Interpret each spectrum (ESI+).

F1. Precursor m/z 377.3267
89.060 / 100
133.086 / 35
195.123 / 24 [C8H19O5+]
107.070 / 6 [C4H11O3+]
177.113 / 6
351.960 / 5
57.071 / 5 [C4H9+]
71.086 / 5 [C5H11+]
151.096 / 5
52.072 / 4
339.682 / 4
54.086 / 4
Result: [M+H]+ of C21H44O5; a weak lead is 2-[2-[2-(2-tridecoxyethoxy)ethoxy]ethoxy]ethanol, CCCCCCCCCCCCCOCCOCCOCCOCCO or something close to it. Likely class: Organooxygen compounds. Retention 681 s.
Ranked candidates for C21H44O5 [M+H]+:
2-[2-[2-(2-tridecoxyethoxy)ethoxy]ethoxy]ethanol, CCCCCCCCCCCCCOCCOCCOCCOCCO (0.57)
not listed (0.43)

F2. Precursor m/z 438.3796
89.060 / 100
133.086 / 49
239.149 / 22 [C10H23O6+]
222.768 / 10
74.097 / 9
177.112 / 7
151.096 / 4 [C6H15O4+]
107.070 / 4 [C4H11O3+]
57.070 / 4
71.086 / 3
85.101 / 3
333.120 / 3
101.852 / 3
293.108 / 2
Result: Ion C23H52NO6+, likely [M+NH4]+ of C23H48O6; structure open. Likely class: Organooxygen compounds. Retention 682 s.
Ranked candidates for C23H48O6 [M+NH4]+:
2-[2-[2-[2-(2-tridecoxyethoxy)ethoxy]ethoxy]ethoxy]ethanol, CCCCCCCCCCCCCOCCOCCOCCOCCOCCO (0.13)
CCCCCCCCCCCC(C)OCCOCCOCCOCCOCCO (in silico) (0.08)
CCCCCCCC(CCCCC)OCCOCCOCCOCCOCCO (0.03)
not listed (0.76)

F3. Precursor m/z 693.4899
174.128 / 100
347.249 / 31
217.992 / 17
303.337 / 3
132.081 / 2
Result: Ranked ion formulas (unconfirmed): C35H69N2O11+ (score 0.22, explains 88%). Retention 686 s.

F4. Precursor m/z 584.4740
89.060 / 100 [C4H9O2+]
133.086 / 49 [C6H13O3+]
177.112 / 12 [C8H17O4+]
303.315 / 6
74.097 / 5
87.045 / 4 [C4H7O2+]
57.071 / 4
395.460 / 3
208.967 / 3
275.979 / 3
388.042 / 3
117.990 / 3
391.828 / 3
296.084 / 3
218.858 / 3
178.120 / 3
69.047 / 3
Result: [M+NH4]+ of C30H62O9; a weak lead is CCCCCCCCCCCCCCOCCOCCOCCOCCOCCOCCOCCOCCO or something close to it. Likely class: Organooxygen compounds. Retention 687 s.
Ranked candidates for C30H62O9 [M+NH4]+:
CCCCCCCCCCCCCCOCCOCCOCCOCCOCCOCCOCCOCCO (0.58)
not listed (0.42)

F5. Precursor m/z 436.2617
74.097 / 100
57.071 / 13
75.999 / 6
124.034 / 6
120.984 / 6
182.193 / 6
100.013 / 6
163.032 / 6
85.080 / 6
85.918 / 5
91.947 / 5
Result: Ranked ion formulas (unconfirmed): C24H39NO4P+ (score 0.31, explains 42%). Retention 688 s.

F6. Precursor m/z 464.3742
74.097 / 100 [C4H12N+]
218.093 / 14
57.071 / 14 [C4H9+]
149.024 / 3
303.305 / 2
Result: Ion formula probably C28H50NO4+. Retention 688 s.

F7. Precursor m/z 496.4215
89.060 / 100
133.086 / 44
283.177 / 15
177.112 / 12
74.097 / 6
57.071 / 5 [C4H9+]
107.071 / 4
87.044 / 3
71.087 / 3
151.097 / 3
73.030 / 3
398.176 / 3
130.086 / 3
Result: Ion C26H58NO7+, likely [M+NH4]+ of C26H54O7; structure open. Likely class: Organooxygen compounds. Retention 689 s.
Ranked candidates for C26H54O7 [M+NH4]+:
3,6,9,12,15,18-Hexaoxadotriacontan-1-ol, CCCCCCCCCCCCCCOCCOCCOCCOCCOCCOCCO (0.30)
CCCCCCCCCCCCC(C)OCCOCCOCCOCCOCCOCCO (in silico) (0.07)
not listed (0.63)

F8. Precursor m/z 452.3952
89.060 / 100
133.086 / 55
239.149 / 24 [C10H23O6+]
177.112 / 5
151.096 / 5
222.224 / 4
107.070 / 4 [C4H11O3+]
71.086 / 4 [C5H11+]
57.071 / 4 [C4H9+]
74.097 / 4
222.249 / 3
195.123 / 3
73.029 / 2
Result: [M+NH4]+ of C24H50O6; a weak lead is CCCCCCCCCCCCCCOCCOCCOCCOCCOCCO or something close to it. Likely class: Organooxygen compounds. Retention 690 s.
Ranked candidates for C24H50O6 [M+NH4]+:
CCCCCCCCCCCCCCOCCOCCOCCOCCOCCO (0.43)
not listed (0.57)

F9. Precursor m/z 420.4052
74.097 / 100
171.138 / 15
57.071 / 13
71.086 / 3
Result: No confident match or formula. Retention 693 s.

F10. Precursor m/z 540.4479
89.060 / 100
133.086 / 52
57.071 / 14 [C4H9+]
71.086 / 13 [C5H11+]
177.112 / 10
85.102 / 8 [C6H13+]
74.097 / 6
107.070 / 5 [C4H11O3+]
255.972 / 5
113.115 / 4
Result: [M+NH4]+ of C28H58O8; a weak lead is CCCCCCCCCCCCCCOCCOCCOCCOCCOCCOCCOCCO or something close to it. Likely class: Organooxygen compounds. Retention 694 s.
Ranked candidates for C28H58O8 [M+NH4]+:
CCCCCCCCCCCCCCOCCOCCOCCOCCOCCOCCOCCO (0.61)
not listed (0.39)

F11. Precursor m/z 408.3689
89.060 / 100
133.086 / 39
195.123 / 28 [C8H19O5+]
57.071 / 19 [C4H9+]
71.086 / 15 [C5H11+]
85.101 / 12 [C6H13+]
223.802 / 9
74.097 / 8
107.070 / 7 [C4H11O3+]
151.096 / 7
177.113 / 5
209.020 / 4
267.804 / 4
88.866 / 4
Result: [M+NH4]+ of C22H46O5; a weak lead is 2-[2-[2-(2-tetradecoxyethoxy)ethoxy]ethoxy]ethanol, CCCCCCCCCCCCCCOCCOCCOCCOCCO or something close to it. Likely class: Organooxygen compounds. Retention 696 s.
Ranked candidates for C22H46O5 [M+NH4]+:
2-[2-[2-(2-tetradecoxyethoxy)ethoxy]ethoxy]ethanol, CCCCCCCCCCCCCCOCCOCCOCCOCCO (0.63)
not listed (0.37)

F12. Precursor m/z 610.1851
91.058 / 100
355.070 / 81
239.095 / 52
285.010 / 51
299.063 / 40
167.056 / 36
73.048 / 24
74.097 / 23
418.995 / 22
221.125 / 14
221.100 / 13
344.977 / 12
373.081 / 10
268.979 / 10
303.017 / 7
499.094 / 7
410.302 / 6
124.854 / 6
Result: Likely siloxane background ion. Retention 696 s.

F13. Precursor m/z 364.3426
89.060 / 100
217.901 / 62
151.097 / 36 [C6H15O4+]
71.086 / 27 [C5H11+]
57.071 / 21 [C4H9+]
85.102 / 10 [C6H13+]
133.087 / 8
74.097 / 8
303.344 / 7
90.097 / 6
Result: [M+NH4]+ of C20H42O4; a weak lead is 2-[2-(2-tetradecoxyethoxy)ethoxy]ethanol, CCCCCCCCCCCCCCOCCOCCOCCO or something close to it. Likely class: Organooxygen compounds. Retention 697 s.
Ranked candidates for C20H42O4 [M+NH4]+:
2-[2-(2-tetradecoxyethoxy)ethoxy]ethanol, CCCCCCCCCCCCCCOCCOCCOCCO (0.67)
not listed (0.33)

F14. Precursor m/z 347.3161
89.060 / 100
71.086 / 43 [C5H11+]
57.071 / 42 [C4H9+]
218.990 / 34
85.102 / 24 [C6H13+]
174.128 / 16
151.097 / 11 [C6H15O4+]
133.086 / 10
107.071 / 9 [C4H11O3+]
303.324 / 5
194.232 / 5
229.861 / 4
Result: [M+H]+ of C20H42O4; a weak lead is 2-[2-(2-tetradecoxyethoxy)ethoxy]ethanol, CCCCCCCCCCCCCCOCCOCCOCCO or something close to it. Likely class: Organooxygen compounds. Retention 699 s.
Ranked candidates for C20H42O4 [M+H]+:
2-[2-(2-tetradecoxyethoxy)ethoxy]ethanol, CCCCCCCCCCCCCCOCCOCCOCCO (0.40)
not listed (0.60)

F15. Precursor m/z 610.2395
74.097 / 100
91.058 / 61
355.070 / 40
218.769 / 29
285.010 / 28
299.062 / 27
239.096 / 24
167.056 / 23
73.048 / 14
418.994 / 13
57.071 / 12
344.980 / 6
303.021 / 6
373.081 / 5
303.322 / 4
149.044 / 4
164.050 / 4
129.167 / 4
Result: Likely siloxane background ion. Retention 699 s.

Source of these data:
Mass spectrometer: Q Exactive HF
Run details: run type: pooled QC
Data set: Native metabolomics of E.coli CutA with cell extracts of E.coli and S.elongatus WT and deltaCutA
